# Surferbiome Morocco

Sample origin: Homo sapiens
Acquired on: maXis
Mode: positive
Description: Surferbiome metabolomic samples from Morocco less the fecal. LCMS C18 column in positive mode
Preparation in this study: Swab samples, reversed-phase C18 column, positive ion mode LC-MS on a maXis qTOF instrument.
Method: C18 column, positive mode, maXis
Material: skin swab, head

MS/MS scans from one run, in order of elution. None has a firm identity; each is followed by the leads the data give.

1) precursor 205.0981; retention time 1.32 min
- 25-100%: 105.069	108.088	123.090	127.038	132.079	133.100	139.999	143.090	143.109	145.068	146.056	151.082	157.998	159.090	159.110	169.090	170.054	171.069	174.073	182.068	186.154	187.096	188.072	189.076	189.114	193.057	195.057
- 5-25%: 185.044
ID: Best ion formula, uncertain: C11H13N2O2+. Much of the strong signal is not assigned to this ion.

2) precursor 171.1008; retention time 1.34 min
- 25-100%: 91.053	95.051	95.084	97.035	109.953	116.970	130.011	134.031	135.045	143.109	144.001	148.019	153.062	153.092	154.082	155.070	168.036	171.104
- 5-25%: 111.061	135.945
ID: Best ion formula, uncertain: C9H15O3+. This scan alone may not settle the call.

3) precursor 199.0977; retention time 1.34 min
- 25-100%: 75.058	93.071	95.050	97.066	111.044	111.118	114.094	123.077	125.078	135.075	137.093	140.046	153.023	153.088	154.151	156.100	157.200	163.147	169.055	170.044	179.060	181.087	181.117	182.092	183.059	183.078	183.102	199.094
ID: Neutral losses: H2O to 181.087. Fragments with one fitting formula: 111.118 C8H15+, 93.071 C7H9+. Formula: undetermined. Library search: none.

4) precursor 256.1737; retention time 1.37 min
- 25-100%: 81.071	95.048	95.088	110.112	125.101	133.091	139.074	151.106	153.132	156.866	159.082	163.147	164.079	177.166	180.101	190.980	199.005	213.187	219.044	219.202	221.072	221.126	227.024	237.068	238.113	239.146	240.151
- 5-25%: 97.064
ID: Neutral losses: NH3 to 239.146. Fragments with one fitting formula: 81.071 C6H9+. Formula: undetermined. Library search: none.

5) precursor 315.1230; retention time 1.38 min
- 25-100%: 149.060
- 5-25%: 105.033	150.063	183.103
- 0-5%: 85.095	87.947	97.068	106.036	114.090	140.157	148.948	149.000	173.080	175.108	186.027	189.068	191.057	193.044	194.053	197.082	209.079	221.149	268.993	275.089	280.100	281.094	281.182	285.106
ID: Likely Diethylene glycol dibenzoate, O=C(OCCOCCOC(=O)c1ccccc1)c1ccccc1 (C18H18O5, [M+H]+). This scan alone may not settle the call. Confidence 0.76.
Peaks:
- 183.103: C10H15O3+
- 149.060: C9H9O2+
- 105.033: C7H5O+ benzoyl
Candidates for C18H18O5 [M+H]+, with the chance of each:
- Diethylene glycol dibenzoate, O=C(OCCOCCOC(=O)c1ccccc1)c1ccccc1 (76%)
- something else (24%)

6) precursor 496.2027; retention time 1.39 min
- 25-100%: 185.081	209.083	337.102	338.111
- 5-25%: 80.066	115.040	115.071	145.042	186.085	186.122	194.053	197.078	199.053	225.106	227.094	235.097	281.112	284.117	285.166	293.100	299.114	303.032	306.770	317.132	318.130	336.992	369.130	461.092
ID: Best ion formula, uncertain: C20H34NO13+. This scan alone may not settle the call. Confidence 0.78.
Peaks:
- 338.111: C12H20NO10+
- 337.102: C9H21O13+
- 299.114: C14H19O7+
- 284.117: C13H18NO6+
- 235.097: C13H15O4+
- 227.094: C11H15O5+
- 209.083: C11H13O4+
- 185.081: C9H13O4+
- 115.040: C5H7O3+

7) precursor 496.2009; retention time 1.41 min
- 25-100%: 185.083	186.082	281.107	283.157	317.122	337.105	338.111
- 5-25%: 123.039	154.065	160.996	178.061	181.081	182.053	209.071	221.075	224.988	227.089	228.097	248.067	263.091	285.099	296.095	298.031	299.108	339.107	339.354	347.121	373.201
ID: Best ion formula, uncertain: C20H34NO13+. This scan alone may not settle the call. Confidence 0.78.
Peaks:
- 347.121: C11H23O12+
- 285.099: C13H17O7+
- 283.157: C15H23O5+
- 263.091: C14H15O5+
- 227.089: C18H11+
- 224.988: C5H5O10+
- 185.083: C9H13O4+
- 154.065: C11H8N+

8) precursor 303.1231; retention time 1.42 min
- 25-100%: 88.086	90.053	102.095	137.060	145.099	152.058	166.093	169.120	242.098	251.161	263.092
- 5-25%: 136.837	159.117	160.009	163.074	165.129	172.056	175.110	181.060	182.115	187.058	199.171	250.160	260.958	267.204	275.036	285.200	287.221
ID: Best ion formula, uncertain: C17H19O5+. This scan alone may not settle the call. Much of the strong signal is not assigned to this ion.

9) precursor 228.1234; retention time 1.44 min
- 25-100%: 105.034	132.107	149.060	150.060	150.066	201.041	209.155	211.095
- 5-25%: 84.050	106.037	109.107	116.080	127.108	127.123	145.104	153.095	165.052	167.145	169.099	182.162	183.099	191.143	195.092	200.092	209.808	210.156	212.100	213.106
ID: Best ion formula, uncertain: C11H18NO4+. This scan alone may not settle the call. Much of the strong signal is not assigned to this ion.

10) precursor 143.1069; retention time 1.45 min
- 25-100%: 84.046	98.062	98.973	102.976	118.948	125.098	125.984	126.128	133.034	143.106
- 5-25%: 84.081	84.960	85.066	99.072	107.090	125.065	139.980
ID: Fragments with one fitting formula: 84.081 C5H10N+, 84.046 C4H6NO+. Possible markers: 84.081 (lysine or pipecolate immonium), 84.046 (glutamate or glutamine fragment). Formula: undetermined. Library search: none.

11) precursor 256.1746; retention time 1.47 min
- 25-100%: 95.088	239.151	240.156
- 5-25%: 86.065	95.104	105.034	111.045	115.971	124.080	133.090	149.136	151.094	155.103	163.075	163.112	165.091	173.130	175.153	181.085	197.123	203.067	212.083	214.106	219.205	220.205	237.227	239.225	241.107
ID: Formula: undetermined. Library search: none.

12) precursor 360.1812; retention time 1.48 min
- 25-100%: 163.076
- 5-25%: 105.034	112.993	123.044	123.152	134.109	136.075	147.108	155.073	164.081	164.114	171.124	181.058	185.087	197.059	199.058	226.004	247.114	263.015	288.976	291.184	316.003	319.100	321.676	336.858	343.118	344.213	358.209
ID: Best ion formula, uncertain: C20H26NO5+. Confidence 0.60.
Peaks:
- 247.114: C18H15O+
- 163.076: C10H11O2+
- 155.073: C8H11O3+
- 136.075: C8H10NO+
- 123.044: C7H7O2+
- 105.034: C7H5O+

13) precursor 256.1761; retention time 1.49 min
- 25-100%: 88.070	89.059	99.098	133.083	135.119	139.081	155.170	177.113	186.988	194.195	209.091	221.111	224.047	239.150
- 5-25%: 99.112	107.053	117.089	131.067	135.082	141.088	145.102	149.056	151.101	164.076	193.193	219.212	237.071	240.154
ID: Neutral losses: NH3 to 239.150. Fragments with one fitting formula: 135.119 C10H15+. Formula: undetermined. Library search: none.

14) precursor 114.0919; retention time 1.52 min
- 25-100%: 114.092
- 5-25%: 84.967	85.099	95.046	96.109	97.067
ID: The ion is C6H12NO+.

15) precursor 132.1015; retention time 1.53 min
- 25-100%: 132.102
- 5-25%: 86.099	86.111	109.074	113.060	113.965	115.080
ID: The ion is C6H14NO2+. This scan alone may not settle the call.

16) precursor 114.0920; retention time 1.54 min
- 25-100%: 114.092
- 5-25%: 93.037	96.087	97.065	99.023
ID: The ion is C6H12NO+.

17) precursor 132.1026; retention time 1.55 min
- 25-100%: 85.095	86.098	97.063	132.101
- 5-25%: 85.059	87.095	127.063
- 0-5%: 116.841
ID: Neutral losses: CH2O2 to 86.098. Fragments with one fitting formula: 86.098 C5H12N+. Possible markers: 86.098 (leucine or isoleucine immonium). Formula: undetermined. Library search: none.

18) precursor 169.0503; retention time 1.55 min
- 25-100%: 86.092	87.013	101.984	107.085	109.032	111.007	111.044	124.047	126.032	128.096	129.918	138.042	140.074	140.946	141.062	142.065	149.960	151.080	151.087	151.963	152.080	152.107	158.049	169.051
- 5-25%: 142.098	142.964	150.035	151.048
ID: Best ion formula, uncertain: C8H9O4+. This scan alone may not settle the call. Much of the strong signal is not assigned to this ion.

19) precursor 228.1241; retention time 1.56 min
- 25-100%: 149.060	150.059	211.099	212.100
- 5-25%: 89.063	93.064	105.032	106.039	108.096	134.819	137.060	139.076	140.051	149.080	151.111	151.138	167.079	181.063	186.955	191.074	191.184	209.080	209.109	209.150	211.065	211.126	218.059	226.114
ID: Best ion formula, uncertain: C11H18NO4+. Much of the strong signal is not assigned to this ion.
